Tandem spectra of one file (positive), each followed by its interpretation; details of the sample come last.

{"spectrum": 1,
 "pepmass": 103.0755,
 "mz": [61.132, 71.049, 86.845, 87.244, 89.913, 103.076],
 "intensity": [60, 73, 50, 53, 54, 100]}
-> Composition C5H11O2+; not identified further. A better scan would help confirm this. Much of the strong signal is not assigned to this ion. RT 8.8 min. CE 35.

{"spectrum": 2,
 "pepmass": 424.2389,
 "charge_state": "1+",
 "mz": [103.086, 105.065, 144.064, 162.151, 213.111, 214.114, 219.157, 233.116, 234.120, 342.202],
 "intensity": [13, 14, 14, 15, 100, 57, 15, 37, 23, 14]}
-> Best ion formula, uncertain: C21H36NaO7+. What was isolated is the M+1 isotope of that ion. RT 8.8 min. CE 35.

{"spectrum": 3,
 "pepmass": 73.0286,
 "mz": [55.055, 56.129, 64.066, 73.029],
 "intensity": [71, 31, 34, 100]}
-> Composition C3H5O2+; not identified further. Possibly formed in the source. RT 8.8 min. CE 35.

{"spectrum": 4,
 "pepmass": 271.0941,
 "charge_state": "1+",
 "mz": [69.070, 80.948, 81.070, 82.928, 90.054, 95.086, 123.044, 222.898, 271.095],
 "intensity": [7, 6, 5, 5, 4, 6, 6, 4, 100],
 "assignment": ["C5H9+", "", "C6H9+ loss of C8H7NaO4", "", "", "C7H11+ loss of C7H5NaO4", "C7H7O2+ loss of C7H9NaO2", "", "C14H16NaO4+ precursor"]}
-> Best ion formula, uncertain: C14H16NaO4+. A better scan would help confirm this. RT 8.8 min. CE 35.

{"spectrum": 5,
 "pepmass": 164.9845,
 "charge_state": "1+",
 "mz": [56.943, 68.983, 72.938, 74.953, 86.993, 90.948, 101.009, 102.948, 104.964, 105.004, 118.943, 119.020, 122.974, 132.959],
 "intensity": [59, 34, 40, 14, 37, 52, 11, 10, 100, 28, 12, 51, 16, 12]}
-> Likely inorganic or metal-containing ion. RT 8.8 min. CE 35.

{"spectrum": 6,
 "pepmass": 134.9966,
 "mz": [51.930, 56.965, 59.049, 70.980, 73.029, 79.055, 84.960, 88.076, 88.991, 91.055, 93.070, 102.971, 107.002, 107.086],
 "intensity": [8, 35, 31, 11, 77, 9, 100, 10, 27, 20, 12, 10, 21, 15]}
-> Likely metal adduct ion. A better scan would help confirm this. The spectrum may be mixed. RT 8.8 min. CE 35.

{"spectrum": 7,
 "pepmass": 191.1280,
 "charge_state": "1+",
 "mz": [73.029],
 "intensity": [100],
 "assignment": ["C3H5O2+ loss of C6H14O2"]}
-> Ion C9H19O4+, likely [M+H]+ of C9H18O4; structure open. Likely class: Carboxylic acids and derivatives. RT 8.8 min. CE 35.
Structure candidates for C9H18O4 [M+H]+, most likely first: 0.26 2-(2-butoxyethoxy)ethyl formate, CCCCOCCOCCOC=O; 0.74 not listed

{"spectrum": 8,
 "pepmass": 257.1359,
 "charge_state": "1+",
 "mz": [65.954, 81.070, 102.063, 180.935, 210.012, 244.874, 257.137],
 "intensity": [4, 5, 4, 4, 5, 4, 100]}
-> Composition C11H22NaO5+; not identified further. This ion alone may not settle the call. RT 8.8 min. CE 35.

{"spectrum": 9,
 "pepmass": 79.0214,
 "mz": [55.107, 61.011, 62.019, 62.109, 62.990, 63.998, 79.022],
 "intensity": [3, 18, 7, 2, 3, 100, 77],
 "assignment": ["", "C2H5S+ loss of H2O", "", "", "", "", "C2H7OS+ precursor"]}
-> Dimethyl sulfoxide, C[S+](C)[O-]; C2H6OS, [M+H]+. No standard was run. RT 8.8 min. CE 35.
Structure candidates for C2H6OS [M+H]+, most likely first: 0.90 Dimethyl sulfoxide, C[S+](C)[O-]; 0.10 not listed

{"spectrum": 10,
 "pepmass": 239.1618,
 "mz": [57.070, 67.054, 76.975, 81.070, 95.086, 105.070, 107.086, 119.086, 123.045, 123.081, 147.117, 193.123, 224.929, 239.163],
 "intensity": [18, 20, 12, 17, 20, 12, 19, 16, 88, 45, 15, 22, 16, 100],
 "assignment": ["C4H9+ loss of C8H15NaO3", "C5H7+ loss of C7H17NaO3", "", "C6H9+ loss of C6H15NaO3", "C7H11+ loss of C5H13NaO3", "C8H9+ loss of C4H15NaO3", "C8H11+ loss of C4H13NaO3", "C9H11+ loss of C3H13NaO3", "", "C8H11O+ loss of C4H13NaO2", "C11H15+ loss of CH9NaO3", "", "", "C12H24NaO3+ precursor"]}
-> Best ion formula, uncertain: C12H24NaO3+. The spectrum may be mixed. RT 8.8 min. CE 35.

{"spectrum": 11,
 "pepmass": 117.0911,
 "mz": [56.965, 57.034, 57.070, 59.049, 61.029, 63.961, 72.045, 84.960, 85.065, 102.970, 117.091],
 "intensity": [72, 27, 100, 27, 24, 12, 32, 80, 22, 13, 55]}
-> Ion C6H13O2+, likely [M+H]+ of C6H12O2; structure open. The spectrum may be mixed. RT 8.8 min. CE 35.

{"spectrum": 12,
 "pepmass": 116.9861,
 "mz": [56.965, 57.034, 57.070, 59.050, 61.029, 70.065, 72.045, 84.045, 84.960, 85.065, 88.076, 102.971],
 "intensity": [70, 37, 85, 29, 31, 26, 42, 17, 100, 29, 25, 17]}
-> Likely inorganic or metal-containing ion. A better scan would help confirm this. RT 8.9 min. CE 35.

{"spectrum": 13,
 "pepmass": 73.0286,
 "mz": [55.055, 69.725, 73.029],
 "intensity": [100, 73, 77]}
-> Best ion formula, uncertain: C3H5O2+. Possibly formed in the source. RT 8.9 min. CE 35.

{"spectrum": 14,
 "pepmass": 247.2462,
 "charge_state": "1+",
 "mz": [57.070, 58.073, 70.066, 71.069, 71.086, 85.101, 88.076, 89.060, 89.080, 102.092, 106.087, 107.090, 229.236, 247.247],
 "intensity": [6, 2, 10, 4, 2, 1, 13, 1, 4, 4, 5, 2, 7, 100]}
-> Ion C14H32NO2+, likely [M+H]+ of C14H31NO2; structure open. What was isolated is the M+1 isotope of that ion. RT 8.9 min. CE 35.

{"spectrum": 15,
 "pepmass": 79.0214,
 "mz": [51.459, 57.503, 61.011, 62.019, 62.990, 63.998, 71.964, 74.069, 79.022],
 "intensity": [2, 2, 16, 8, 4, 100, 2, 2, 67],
 "assignment": ["", "", "C2H5S+ loss of H2O", "", "CH3OS+ loss of CH4", "", "", "", "C2H7OS+ precursor"]}
-> Likely Dimethyl sulfoxide, C[S+](C)[O-] or a close isomer (C2H6OS, [M+H]+). RT 8.9 min. CE 35.
Structure candidates for C2H6OS [M+H]+, most likely first: 0.46 Dimethyl sulfoxide, C[S+](C)[O-]; 0.54 not listed

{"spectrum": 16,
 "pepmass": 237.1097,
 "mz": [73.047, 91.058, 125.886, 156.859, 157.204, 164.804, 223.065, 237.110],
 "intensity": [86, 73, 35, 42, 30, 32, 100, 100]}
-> Likely siloxane background ion. The spectrum may be mixed. RT 8.9 min. CE 35.

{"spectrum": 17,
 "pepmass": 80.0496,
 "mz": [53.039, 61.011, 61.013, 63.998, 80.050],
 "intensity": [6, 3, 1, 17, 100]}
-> Best ion formula, uncertain: C5H6N+. RT 8.9 min. CE 35.

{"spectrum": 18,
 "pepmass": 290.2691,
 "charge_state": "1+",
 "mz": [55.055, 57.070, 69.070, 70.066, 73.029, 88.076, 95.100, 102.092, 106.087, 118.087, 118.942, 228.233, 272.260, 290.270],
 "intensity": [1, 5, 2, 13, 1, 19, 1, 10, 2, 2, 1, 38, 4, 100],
 "assignment": ["", "C4H9+", "C5H9+", "C4H8N+", "", "C4H10NO+", "", "C5H12NO+ loss of C11H24O2", "C4H12NO2+ loss of C12H24O", "C5H12NO2+ loss of C11H24O", "", "C14H30NO+ loss of C2H6O2", "C16H34NO2+ loss of H2O", "C16H36NO3+ precursor"]}
-> Tentatively 2-[decyl-[2-(2-hydroxyethoxy)ethyl]amino]ethanol, CCCCCCCCCCN(CCO)CCOCCO or a related isomer (C16H35NO3, [M+H]+). Likely class: Organonitrogen compounds. RT 8.9 min. CE 35.
Structure candidates for C16H35NO3 [M+H]+, most likely first: 0.69 2-[decyl-[2-(2-hydroxyethoxy)ethyl]amino]ethanol, CCCCCCCCCCN(CCO)CCOCCO; 0.31 not listed

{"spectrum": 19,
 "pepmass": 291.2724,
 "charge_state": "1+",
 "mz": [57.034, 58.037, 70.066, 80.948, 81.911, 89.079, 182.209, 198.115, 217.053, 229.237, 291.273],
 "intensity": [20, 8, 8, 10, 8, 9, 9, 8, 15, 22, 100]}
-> Best ion formula, uncertain: C16H36NO3+. What was isolated is the M+1 isotope of that ion. RT 9.0 min. CE 35.

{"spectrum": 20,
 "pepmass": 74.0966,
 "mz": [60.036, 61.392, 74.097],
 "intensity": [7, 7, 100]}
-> Best ion formula, uncertain: C4H12N+. A better scan would help confirm this. RT 9.0 min. CE 35.

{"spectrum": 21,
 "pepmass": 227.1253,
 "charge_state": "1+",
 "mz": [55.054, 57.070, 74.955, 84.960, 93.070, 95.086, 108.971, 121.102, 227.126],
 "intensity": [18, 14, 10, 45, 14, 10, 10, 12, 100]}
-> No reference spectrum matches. No formula scored well. Fragments with one fitting formula: 57.070 C4H9+, 55.054 C4H7+. RT 9.0 min. CE 35.

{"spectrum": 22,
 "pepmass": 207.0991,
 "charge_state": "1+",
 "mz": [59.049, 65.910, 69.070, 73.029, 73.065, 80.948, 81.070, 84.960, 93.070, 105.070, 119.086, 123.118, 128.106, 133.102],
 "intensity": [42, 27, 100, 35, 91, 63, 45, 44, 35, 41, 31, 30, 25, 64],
 "assignment": ["C3H7O+ loss of C7H9NaO2", "", "C5H9+ loss of C5H7NaO3", "C3H5O2+ loss of C7H11NaO", "C4H9O+ loss of C6H7NaO2", "", "C6H9+ loss of C4H7NaO3", "", "C7H9+ loss of C3H7NaO3", "C8H9+ loss of C2H7NaO3", "C9H11+ loss of CH5NaO3", "C9H15+ loss of CHNaO3", "", "C10H13+ loss of H3NaO3"]}
-> Best ion formula, uncertain: C10H16NaO3+. This ion alone may not settle the call. RT 9.0 min. CE 35.

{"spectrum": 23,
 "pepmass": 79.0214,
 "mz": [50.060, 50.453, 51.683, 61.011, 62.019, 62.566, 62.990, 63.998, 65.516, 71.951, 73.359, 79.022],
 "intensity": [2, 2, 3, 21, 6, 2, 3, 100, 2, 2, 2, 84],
 "assignment": ["", "", "", "C2H5S+ loss of H2O", "", "", "", "", "", "", "", "C2H7OS+ precursor"]}
-> Likely Dimethyl sulfoxide, C[S+](C)[O-] (C2H6OS, [M+H]+). A better scan would help confirm this. RT 9.0 min. CE 35.
Structure candidates for C2H6OS [M+H]+, most likely first: 0.84 Dimethyl sulfoxide, C[S+](C)[O-]; 0.16 not listed

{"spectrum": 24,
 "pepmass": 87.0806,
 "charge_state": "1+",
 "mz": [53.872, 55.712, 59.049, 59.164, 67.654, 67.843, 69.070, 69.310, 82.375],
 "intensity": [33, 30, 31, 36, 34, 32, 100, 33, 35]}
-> Composition C5H11O+; not identified further. Much of the strong signal is not assigned to this ion. RT 9.1 min. CE 35.

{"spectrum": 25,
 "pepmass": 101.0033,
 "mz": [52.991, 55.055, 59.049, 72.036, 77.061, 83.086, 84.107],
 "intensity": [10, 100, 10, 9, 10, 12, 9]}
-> Composition C2H6NaOS+; not identified further. This ion alone may not settle the call. Much of the strong signal is not assigned to this ion. The spectrum may be mixed. RT 9.1 min. CE 35.

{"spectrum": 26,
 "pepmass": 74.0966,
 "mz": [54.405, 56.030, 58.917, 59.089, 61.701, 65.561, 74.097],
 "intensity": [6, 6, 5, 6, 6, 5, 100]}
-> Best ion formula, uncertain: C4H12N+. RT 9.1 min. CE 35.

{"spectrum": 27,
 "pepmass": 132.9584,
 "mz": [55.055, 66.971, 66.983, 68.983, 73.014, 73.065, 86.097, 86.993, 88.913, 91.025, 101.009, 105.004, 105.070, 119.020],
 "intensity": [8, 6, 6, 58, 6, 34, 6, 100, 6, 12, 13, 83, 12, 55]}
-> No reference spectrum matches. No formula scored well. RT 9.1 min. CE 35.

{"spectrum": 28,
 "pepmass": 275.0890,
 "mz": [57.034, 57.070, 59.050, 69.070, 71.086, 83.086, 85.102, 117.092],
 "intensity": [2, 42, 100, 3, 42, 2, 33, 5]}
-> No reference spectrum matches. Candidate ion formulas, none certain: C13H16NaO5+ (100% of fragment height). Fragments with one fitting formula: 117.092 C6H13O2+, 85.102 C6H13+, 71.086 C5H11+, 59.050 C3H7O+, 57.070 C4H9+. The spectrum may be mixed. RT 9.1 min. CE 35.

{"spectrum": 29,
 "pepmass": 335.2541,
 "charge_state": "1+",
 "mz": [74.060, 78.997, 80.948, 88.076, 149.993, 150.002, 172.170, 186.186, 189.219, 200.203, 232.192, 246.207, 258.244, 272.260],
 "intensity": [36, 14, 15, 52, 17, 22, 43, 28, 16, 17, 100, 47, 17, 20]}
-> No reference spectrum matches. Candidate ion formulas, none certain: C16H35N2O5+ (61% of fragment height). Fragments with one fitting formula: 88.076 C4H10NO+, 74.060 C3H8NO+. RT 9.1 min. CE 35.

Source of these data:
Organism: Vibrio cholerae
Mass spectrometer: Thermo Fusion Orbitrap
Material: bacterial cells
Strain: N16961 background
Method: rp pos
Title: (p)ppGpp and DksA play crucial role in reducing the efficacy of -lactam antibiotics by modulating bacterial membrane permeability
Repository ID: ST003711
